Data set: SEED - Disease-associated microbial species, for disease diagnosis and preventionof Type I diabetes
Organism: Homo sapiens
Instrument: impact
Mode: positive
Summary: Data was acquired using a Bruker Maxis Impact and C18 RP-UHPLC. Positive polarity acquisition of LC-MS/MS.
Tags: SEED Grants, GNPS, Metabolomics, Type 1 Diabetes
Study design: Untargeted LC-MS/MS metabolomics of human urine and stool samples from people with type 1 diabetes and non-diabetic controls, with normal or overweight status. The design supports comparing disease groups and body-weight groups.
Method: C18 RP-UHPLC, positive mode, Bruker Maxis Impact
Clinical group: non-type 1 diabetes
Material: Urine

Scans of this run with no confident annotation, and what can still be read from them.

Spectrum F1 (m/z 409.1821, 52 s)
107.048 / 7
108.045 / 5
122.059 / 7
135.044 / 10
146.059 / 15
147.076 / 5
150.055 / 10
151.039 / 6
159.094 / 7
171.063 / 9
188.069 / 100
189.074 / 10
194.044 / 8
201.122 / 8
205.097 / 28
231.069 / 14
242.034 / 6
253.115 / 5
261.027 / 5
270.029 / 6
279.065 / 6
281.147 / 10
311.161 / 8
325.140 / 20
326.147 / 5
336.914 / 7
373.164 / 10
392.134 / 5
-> Fragments with one fitting formula: 147.076 C5H11N2O3+, 108.045 C6H6NO+.

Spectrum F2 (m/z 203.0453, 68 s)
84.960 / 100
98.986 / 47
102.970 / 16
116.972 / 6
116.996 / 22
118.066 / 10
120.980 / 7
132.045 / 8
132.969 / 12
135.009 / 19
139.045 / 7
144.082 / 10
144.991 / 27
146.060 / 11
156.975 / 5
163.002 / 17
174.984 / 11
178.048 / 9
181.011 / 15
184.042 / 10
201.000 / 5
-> Reads as calcium adduct ion (CaC4H11N4O3+). Confidence 0.71.

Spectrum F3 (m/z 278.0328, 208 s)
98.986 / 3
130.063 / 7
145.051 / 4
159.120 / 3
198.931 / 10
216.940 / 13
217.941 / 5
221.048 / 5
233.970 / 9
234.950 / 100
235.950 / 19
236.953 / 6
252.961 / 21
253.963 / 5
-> Likely inorganic or metal-containing ion. Confidence 0.65.

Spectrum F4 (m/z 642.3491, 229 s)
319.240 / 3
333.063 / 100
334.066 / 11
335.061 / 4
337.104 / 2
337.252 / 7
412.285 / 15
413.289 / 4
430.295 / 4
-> Ion C32H52NO12+, likely [M+H]+ of C32H51NO12; structure open. This scan alone may not settle the call. Confidence 0.73.
Annotated peaks: 430.295 C26H40NO4+; 412.285 C26H38NO3+; 337.252 C24H33O+; 333.063 C19H11NO5+•
Chance of each structure for C32H51NO12 [M+H]+: CC(CCC(=O)NCC(=O)O)C1CCC2C3C(O)CC4CC(OC5OC(C(=O)O)C(O)C(O)C5O)CCC4(C)C3CC(O)C12C, p=0.14; CC(CCC(=O)NCC(=O)O)C1CCC2C3CCC4CC(OC5OC(C(=O)O)C(O)C(O)C5O)CC(O)C4(C)C3CC(O)C12C, p=0.03; something else, p=0.83

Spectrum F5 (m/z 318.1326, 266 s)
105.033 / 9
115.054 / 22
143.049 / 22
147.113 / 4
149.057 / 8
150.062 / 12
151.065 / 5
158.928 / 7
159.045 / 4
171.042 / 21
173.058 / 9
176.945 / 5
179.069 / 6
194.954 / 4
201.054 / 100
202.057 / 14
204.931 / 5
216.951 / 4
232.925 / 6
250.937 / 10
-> Neutral losses: C8H13NO5 to 115.054. Fragments with one fitting formula: 115.054 C9H7+.

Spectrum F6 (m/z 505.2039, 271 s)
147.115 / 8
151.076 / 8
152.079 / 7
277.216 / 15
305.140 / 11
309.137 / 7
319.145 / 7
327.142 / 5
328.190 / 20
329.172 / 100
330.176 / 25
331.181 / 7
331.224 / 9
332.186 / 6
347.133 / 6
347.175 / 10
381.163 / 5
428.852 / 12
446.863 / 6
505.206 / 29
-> Tentative composition C24H34NaO10+. This scan alone may not settle the call. Confidence 0.89.
Annotated peaks: 505.206 precursor; 347.133 C15H23O9+; 329.172 C18H26NaO4+; 327.142 C16H23O7+; 277.216 C18H29O2+

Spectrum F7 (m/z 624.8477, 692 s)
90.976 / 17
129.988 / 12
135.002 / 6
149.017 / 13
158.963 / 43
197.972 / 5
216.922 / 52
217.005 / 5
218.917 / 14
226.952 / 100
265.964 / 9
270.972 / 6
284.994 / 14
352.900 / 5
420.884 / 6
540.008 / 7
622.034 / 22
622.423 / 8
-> Likely inorganic or metal-containing ion. Confidence 0.80.
